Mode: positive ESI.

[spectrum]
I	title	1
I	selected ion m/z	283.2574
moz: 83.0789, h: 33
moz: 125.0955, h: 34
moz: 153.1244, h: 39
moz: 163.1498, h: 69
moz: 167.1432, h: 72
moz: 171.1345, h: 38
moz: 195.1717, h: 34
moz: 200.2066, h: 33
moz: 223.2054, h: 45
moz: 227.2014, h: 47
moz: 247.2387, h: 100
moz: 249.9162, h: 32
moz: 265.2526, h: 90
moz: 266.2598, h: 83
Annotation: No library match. No confident formula. Neutral losses: 2 H2O to 247.2387. tR 7.7 min.

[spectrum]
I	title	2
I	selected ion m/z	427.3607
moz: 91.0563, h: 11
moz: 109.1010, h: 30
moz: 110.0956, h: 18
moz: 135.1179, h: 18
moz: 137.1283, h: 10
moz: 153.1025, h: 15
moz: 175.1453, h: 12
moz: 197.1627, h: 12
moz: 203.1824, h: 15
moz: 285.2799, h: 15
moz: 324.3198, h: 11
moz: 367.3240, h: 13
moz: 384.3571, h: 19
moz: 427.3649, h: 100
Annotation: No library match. No confident formula. Neutral losses: HNCO to 384.3571. By mass alone: 135.1179 C10H15+. tR 7.8 min.

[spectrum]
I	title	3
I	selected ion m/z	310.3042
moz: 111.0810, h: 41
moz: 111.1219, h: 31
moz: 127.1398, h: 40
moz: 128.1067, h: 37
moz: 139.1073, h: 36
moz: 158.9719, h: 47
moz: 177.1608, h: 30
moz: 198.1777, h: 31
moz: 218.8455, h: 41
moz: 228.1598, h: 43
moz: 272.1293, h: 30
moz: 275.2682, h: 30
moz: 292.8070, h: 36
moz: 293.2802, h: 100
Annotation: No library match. No confident formula. Neutral losses: NH3 to 293.2802, H2O + NH3 to 275.2682. tR 7.8 min.

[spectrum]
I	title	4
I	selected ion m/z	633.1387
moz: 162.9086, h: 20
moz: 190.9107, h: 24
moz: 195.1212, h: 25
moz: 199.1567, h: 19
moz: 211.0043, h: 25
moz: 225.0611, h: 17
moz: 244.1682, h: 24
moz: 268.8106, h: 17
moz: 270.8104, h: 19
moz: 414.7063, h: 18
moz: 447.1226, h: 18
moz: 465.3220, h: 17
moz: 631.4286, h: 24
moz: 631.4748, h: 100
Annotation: Ion formula probably C27H30NaO16+. A better scan would help confirm this. tR 8.1 min.

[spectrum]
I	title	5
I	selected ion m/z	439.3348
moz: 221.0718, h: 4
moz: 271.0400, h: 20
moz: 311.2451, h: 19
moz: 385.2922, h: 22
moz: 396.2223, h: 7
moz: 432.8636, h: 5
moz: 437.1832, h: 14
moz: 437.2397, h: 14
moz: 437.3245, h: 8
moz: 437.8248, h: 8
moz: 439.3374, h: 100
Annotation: Composition C24H48NaO5+; not identified further. Another ion of the same compound would help confirm this. tR 8.2 min.

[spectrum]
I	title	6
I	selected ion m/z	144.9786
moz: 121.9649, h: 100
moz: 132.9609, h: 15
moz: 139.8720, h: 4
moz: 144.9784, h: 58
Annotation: Likely inorganic or metal-containing ion. A better scan would help confirm this. (p = 0.64). tR 8.4 min.

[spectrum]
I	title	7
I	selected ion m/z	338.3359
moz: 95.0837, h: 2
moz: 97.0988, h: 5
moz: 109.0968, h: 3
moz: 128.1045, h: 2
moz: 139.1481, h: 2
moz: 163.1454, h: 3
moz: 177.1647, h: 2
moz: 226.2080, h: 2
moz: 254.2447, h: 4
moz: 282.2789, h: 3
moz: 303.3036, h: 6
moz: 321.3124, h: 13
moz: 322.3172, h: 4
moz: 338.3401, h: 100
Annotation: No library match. No confident formula. tR 8.4 min.

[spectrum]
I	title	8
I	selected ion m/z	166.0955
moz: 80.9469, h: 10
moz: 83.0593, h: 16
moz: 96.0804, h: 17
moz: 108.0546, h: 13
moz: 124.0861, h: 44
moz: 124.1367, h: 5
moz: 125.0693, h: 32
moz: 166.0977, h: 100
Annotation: Ion formula probably C8H12N3O+. A better scan would help confirm this. (p = 0.84). tR 8.9 min.
Annotated peaks: 166.0977 precursor; 125.0693 C6H9N2O+; 124.0861 C6H10N3+; 108.0546 C5H6N3+; 96.0804 C6H10N+; 83.0593 C4H7N2+

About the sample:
Organism or sample type: Homo sapiens
MS platform: maXis
Preparation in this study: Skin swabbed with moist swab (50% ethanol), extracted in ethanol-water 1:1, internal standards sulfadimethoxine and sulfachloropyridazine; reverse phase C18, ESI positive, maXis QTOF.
Extract: ethanol-water 1:1
Clinical group: healthy
Method: C18 reverse phase, ESI positive, maXis
Material: facial skin swab
Project: Shiseido skin samples
Tags: skin, beauty products
